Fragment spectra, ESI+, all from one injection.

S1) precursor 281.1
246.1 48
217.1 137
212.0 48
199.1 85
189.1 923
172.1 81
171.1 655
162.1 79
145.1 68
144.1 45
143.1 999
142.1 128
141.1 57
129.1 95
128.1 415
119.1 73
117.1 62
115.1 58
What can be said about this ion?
Main product ions: 217.1 C14H17O2+, 189.1 C12H13O2+, 171.1 C12H11O+, 143.1 C11H11+. Ion C15H21O5+, likely [M+H]+ of C15H20O5; structure open. Observed at 2.2 min.

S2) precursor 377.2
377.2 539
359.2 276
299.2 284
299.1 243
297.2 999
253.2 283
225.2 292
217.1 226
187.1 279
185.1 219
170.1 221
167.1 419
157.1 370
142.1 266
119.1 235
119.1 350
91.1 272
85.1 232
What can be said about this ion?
Peaks explained: 297.2 C19H21O3+, 167.1 C13H11+, 157.1 C12H13+. Ion formula probably C21H29O6+. Observed at 3.2 min.

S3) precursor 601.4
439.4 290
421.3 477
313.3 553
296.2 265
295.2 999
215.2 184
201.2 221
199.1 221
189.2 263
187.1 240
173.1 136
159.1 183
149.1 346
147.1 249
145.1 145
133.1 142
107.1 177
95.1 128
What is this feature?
Ion formula probably C36H57O7+. Observed at 3.0 min.

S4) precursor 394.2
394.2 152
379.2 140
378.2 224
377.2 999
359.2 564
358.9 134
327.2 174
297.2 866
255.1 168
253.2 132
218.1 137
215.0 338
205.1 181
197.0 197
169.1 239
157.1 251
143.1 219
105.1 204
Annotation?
Assigned ions: 377.2 C21H29O6+, 297.2 C19H21O3+. Ion formula probably C21H32NO6+. Observed at 3.2 min.

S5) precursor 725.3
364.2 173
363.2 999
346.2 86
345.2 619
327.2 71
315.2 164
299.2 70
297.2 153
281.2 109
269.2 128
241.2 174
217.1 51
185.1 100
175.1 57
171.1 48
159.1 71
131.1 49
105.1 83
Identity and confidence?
Ion formula probably C40H53O12+. Another ion of the same compound would help confirm this. Observed at 2.8 min.

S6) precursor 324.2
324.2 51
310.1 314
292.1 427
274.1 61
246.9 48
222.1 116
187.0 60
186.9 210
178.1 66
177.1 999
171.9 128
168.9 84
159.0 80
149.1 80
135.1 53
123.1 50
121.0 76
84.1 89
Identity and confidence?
Ion formula probably C15H22N3O5+. Observed at 2.1 min.

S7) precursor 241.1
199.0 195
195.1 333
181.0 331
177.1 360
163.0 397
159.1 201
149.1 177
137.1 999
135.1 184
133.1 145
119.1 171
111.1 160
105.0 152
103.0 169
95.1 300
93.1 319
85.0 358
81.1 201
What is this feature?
Assigned ions: 177.1 C12H17O+, 137.1 C9H13O+. Ion formula probably C13H21O4+. Observed at 2.3 min.

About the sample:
MS platform: Maxis II HD Bruker q-TOF
Run type: standard
Study: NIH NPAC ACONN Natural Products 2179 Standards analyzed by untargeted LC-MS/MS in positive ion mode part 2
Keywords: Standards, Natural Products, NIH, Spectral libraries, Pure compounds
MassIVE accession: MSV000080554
